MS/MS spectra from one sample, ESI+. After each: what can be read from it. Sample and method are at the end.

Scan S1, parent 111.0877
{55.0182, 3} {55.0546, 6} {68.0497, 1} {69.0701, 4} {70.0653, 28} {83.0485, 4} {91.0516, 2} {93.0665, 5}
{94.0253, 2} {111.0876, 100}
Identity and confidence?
Formula: undetermined. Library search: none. It comes off at 2.4 min.

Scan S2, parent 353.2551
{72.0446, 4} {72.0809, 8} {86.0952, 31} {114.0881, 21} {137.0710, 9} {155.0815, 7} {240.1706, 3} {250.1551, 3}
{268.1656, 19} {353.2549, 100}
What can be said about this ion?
Fragments with one fitting formula: 72.0809 C4H10N+, 72.0446 C3H6NO+. Formula: undetermined. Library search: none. It comes off at 3.1 min.

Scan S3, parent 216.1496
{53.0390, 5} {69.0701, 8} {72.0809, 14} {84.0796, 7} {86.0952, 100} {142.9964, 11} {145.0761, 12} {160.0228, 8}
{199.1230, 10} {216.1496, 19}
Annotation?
Fragments with one fitting formula: 72.0809 C4H10N+, 69.0701 C5H9+. Formula: undetermined. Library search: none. It comes off at 3.2 min.

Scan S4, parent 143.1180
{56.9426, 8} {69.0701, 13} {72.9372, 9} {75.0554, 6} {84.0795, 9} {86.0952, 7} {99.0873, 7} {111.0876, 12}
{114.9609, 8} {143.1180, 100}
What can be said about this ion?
C7H15N2O+; most likely C7H14N2O as [M+H]+. No structure assigned. It comes off at 2.4 min.

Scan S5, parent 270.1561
{69.0701, 15} [C5H9+] {86.0952, 100} [C5H12N+] {88.0196, 48} {110.0309, 14} {134.0260, 59} {153.0407, 13} [C5H5N4O2+] {178.0975, 29} [C9H12N3O+ loss of C2H8N2O2] {221.1033, 49} [C10H13N4O2+ loss of CH7NO]
{238.1298, 95} [C10H16N5O2+ loss of CH4O] {270.1560, 21} [C11H20N5O3+ precursor]
Best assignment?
Tentative composition C11H20N5O3+. It comes off at 3.2 min.

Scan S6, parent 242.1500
{72.0445, 6} [C3H6NO+] {72.0809, 15} [C4H10N+] {85.0748, 44} [C4H9N2+] {100.0713, 3} {114.0881, 24} {198.1601, 100} [C10H20N3O+ loss of CO2] {242.1501, 6} [C11H20N3O3+ precursor]
What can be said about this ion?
Tentative composition C11H20N3O3+. It comes off at 3.3 min.

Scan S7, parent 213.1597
{100.0713, 16} {125.0692, 51} {128.0688, 29} {140.0706, 90} [C7H10NO2+ loss of C4H11N] {153.0659, 10} {153.1023, 16} [C8H13N2O+ loss of C3H8O] {195.0765, 26} {195.1129, 13}
{196.1332, 45} [C11H18NO2+ loss of NH3] {213.1597, 100} [C11H21N2O2+ precursor]
Identity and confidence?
C11H21N2O2+; most likely C11H20N2O2 as [M+H]+. No structure assigned. It comes off at 3.0 min.

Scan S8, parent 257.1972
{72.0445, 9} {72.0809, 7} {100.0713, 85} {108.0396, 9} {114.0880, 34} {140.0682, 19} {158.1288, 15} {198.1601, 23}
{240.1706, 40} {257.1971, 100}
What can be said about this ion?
Tentative composition C12H25N4O2+. It comes off at 2.8 min.

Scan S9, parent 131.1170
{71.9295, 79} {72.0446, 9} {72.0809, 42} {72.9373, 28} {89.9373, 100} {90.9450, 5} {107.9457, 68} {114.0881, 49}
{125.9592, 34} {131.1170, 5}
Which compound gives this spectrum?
Fragments with one fitting formula: 72.0809 C4H10N+, 72.0446 C3H6NO+. Formula: undetermined. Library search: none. It comes off at 3.1 min.

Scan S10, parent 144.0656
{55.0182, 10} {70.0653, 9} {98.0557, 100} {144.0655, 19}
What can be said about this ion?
Ion formula C6H10NO3+; adduct and structure open. Much of the strong signal is not assigned to this ion. It comes off at 2.6 min.

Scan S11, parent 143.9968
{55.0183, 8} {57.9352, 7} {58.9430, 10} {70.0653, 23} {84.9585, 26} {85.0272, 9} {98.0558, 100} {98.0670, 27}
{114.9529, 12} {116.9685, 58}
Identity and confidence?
Formula: undetermined. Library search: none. It comes off at 3.2 min.

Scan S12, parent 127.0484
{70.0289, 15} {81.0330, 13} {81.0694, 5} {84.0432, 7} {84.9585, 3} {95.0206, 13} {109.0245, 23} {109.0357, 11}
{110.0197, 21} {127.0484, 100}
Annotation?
Losses from the precursor: HNCO to 84.0432. Fragments with one fitting formula: 81.0330 C5H5O+. Formula: undetermined. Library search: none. It comes off at 3.3 min.

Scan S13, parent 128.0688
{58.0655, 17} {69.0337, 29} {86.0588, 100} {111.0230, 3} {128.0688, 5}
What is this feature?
Losses from the precursor: C2H2O to 86.0588. Formula: undetermined. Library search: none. It comes off at 2.8 min.

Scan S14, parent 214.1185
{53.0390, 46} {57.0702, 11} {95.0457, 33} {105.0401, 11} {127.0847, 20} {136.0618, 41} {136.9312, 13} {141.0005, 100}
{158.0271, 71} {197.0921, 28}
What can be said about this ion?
Tentative composition C9H16N3O3+. This spectrum alone may not be enough to confirm it. Much of the strong signal is not assigned to this ion. It comes off at 2.8 min.

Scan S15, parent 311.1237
{85.0272, 5} [C4H5O2+] {100.0713, 5} {131.0595, 12} [C8H7N2+] {132.0435, 30} [C8H6NO+] {149.0710, 100} [C8H9N2O+] {311.1238, 3} [C14H19N2O6+ precursor]
What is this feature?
C14H19N2O6+; most likely C14H18N2O6 as [M+H]+. No structure assigned. It comes off at 2.8 min.

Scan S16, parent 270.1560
{72.0809, 16} [C4H10N+] {112.0352, 17} {114.0880, 47} {140.0706, 100} [C7H10NO2+] {165.1022, 16} [C9H13N2O+] {193.0971, 43} [C10H13N2O2+ loss of CH7N3O] {211.1440, 8} {235.1189, 8} [C11H15N4O2+ loss of H2O + NH3]
{252.1454, 35} [C11H18N5O2+ loss of H2O] {270.1560, 20} [C11H20N5O3+ precursor]
Annotation?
C11H20N5O3+; most likely C11H19N5O3 as [M+H]+. No structure assigned. It comes off at 2.5 min.
Possible structures for C11H19N5O3 [M+H]+ (probability): N=C(N)NCCCC1NC(=O)C2(O)CCCN2C1=O (in silico): 0.10; not listed: 0.90

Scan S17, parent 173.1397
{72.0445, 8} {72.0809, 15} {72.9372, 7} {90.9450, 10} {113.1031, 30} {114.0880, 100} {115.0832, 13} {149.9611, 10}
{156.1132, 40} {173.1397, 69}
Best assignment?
Tentative composition C7H17N4O+. This spectrum alone may not be enough to confirm it. Much of the strong signal is not assigned to this ion. It comes off at 2.5 min.

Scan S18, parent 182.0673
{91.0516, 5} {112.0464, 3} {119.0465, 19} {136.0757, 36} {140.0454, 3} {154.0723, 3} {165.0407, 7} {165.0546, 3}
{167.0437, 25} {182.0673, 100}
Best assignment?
C6H8N5O2+; most likely C6H7N5O2 as [M+H]+. No structure assigned. It comes off at 2.9 min.

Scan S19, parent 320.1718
{85.0384, 8} [C3H5N2O+] {98.0558, 26} {107.0444, 9} [C2H7N2O3+] {136.0758, 12} [C8H10NO+] {155.0816, 6} [C7H11N2O2+] {216.1019, 14} [C13H14NO2+] {233.1285, 30} [C13H17N2O2+ loss of C2H5N3O] {261.1234, 66} [C14H17N2O3+ loss of CH5N3]
{303.1452, 13} {320.1718, 100} [C15H22N5O3+ precursor]
Best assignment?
Tentatively N=C(N)NCCCC1NC(=O)C(Cc2ccc(O)cc2)NC1=O or a related isomer (C15H21N5O3, [M+H]+). It comes off at 3.1 min.
Possible structures for C15H21N5O3 [M+H]+ (probability): N=C(N)NCCCC1NC(=O)C(Cc2ccc(O)cc2)NC1=O: 0.51; not listed: 0.49

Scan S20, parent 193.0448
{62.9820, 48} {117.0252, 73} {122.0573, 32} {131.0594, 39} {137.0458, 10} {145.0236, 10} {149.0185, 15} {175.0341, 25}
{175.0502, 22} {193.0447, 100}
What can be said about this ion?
Losses from the precursor: H2O to 175.0341. Formula: undetermined. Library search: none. It comes off at 2.7 min.

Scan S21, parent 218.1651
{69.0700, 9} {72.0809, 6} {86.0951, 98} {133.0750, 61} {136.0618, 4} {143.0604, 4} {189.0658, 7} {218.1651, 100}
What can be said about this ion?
Fragments with one fitting formula: 72.0809 C4H10N+, 69.0700 C5H9+. Formula: undetermined. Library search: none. It comes off at 2.9 min.

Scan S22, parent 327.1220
{108.0066, 4} {126.0201, 93} {168.0326, 9} [C4H10NO4S+ (*CC(=O)NCCS(=O)(=O)O)] {180.0325, 9} [C5H10NO4S+ (*CCC(=O)NCCS(=O)(=O)O)] {197.0591, 100} [C5H13N2O4S+ (*NCCC(=O)NCCS(=O)(=O)O)] {309.1115, 16}
What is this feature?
[M+H]+ of C11H22N2O7S, probably CC(C)(CO)C(O)C(=O)NCCC(=O)NCCS(=O)(=O)O. It comes off at 3.2 min.
Possible structures for C11H22N2O7S [M+H]+ (probability): CC(C)(CO)C(O)C(=O)NCCC(=O)NCCS(=O)(=O)O: 0.78; not listed: 0.22

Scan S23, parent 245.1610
{72.0809, 21} [C4H10N+] {97.0718, 38} {114.0881, 22} {115.0914, 21} {131.1283, 11} [C5H15N4+] {168.1020, 21} [C9H14NO2+ loss of CH7N3O] {186.1125, 17} [C9H16NO3+ loss of CH5N3] {210.1237, 20} [C10H16N3O2+ loss of H2O + NH3]
{228.1344, 9} [C10H18N3O3+ loss of NH3] {245.1610, 100} [C10H21N4O3+ precursor]
Which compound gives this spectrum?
C10H21N4O3+; most likely C10H20N4O3 as [M+H]+. No structure assigned. It comes off at 3.3 min.
Possible structures for C10H20N4O3 [M+H]+ (probability): N=C(N)NCCCCNC(=O)CCCC(=O)O (in silico): 0.15; not listed: 0.85

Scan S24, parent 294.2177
{69.0700, 4} [C5H9+] {86.0952, 25} [C5H12N+] {131.0595, 2} [C8H7N2+] {132.0627, 2} {148.0481, 3} {149.1074, 15} [C9H13N2+] {188.1756, 2} [C9H22N3O+] {191.1178, 27} [C11H15N2O+]
{209.1284, 36} [C11H17N2O2+ loss of C5H11N] {294.2176, 100} [C16H28N3O2+ precursor]
Which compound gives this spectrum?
Tentative composition C16H28N3O2+. It comes off at 2.9 min.

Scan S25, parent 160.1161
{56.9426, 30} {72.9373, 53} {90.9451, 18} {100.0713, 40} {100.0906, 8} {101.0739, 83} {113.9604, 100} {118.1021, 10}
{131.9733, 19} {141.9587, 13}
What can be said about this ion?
Ion formula C7H15N2O2+; adduct and structure open. The selected precursor is its M+1 isotope peak. It comes off at 2.5 min.

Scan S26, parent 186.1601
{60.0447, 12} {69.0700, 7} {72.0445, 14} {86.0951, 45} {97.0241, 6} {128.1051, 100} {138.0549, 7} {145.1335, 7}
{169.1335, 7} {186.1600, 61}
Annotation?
C9H20N3O+; most likely C9H19N3O as [M+H]+. No structure assigned. It comes off at 2.5 min.

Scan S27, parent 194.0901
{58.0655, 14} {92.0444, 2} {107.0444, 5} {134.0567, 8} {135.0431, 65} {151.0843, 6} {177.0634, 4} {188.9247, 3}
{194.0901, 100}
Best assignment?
Tentative composition C7H13N3NaO2+. It comes off at 3.1 min.

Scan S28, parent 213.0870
{70.0653, 13} [C4H8N+] {72.0809, 3} {99.0873, 23} {125.0691, 84} {153.0658, 14} [C7H9N2O2+ loss of C2H4O2] {170.1652, 4} {195.0764, 100} [C9H11N2O3+ loss of H2O] {195.1128, 10}
{213.0869, 11} [C9H13N2O4+ precursor]
Which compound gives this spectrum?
Tentative composition C9H13N2O4+. This spectrum alone may not be enough to confirm it. It comes off at 3.3 min.
Possible structures for C9H12N2O4 [M+H]+ (probability): O=C(O)CC1NC(=O)C2CCCN2C1=O: 0.40; not listed: 0.60

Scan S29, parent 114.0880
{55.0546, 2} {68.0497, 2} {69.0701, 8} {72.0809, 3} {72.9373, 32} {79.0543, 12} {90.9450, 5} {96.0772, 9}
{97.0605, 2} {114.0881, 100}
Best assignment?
Losses from the precursor: H2O to 96.0772. Formula: undetermined. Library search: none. It comes off at 2.8 min.

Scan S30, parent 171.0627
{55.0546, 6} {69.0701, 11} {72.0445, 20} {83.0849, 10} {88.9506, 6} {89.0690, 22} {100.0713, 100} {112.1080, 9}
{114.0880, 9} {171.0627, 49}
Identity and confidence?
Tentative composition C6H12NaO4+. This spectrum alone may not be enough to confirm it. It comes off at 2.7 min.

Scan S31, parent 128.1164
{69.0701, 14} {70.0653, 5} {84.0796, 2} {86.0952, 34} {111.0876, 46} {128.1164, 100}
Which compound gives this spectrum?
Formula: undetermined. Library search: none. It comes off at 3.1 min.

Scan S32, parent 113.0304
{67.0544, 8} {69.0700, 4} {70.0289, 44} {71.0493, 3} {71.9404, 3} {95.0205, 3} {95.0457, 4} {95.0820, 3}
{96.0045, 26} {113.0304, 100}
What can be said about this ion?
Losses from the precursor: NH3 to 96.0045. Fragments with one fitting formula: 67.0544 C5H7+. Formula: undetermined. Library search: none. It comes off at 2.4 min.

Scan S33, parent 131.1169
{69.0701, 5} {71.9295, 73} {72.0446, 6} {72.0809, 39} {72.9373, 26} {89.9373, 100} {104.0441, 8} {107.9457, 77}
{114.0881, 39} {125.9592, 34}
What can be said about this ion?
Fragments with one fitting formula: 72.0809 C4H10N+, 72.0446 C3H6NO+, 69.0701 C5H9+. Formula: undetermined. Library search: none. It comes off at 2.6 min.

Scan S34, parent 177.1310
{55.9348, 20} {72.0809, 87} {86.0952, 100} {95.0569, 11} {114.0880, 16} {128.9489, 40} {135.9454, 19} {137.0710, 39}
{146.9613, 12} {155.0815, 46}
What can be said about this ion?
Formula: undetermined. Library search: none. It comes off at 3.2 min.

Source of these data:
Sample origin: Caenorhabditis elegans
Mass spectrometer: Q Exactive HF
Sample metadata: genotype: cest-33 mutant; method: positive ion mode; material: spent medium (exo-metabolome)
Data set: Modular metabolite assembly in C. elegans depends on carboxylesterases and formation of lysosome-related organelles
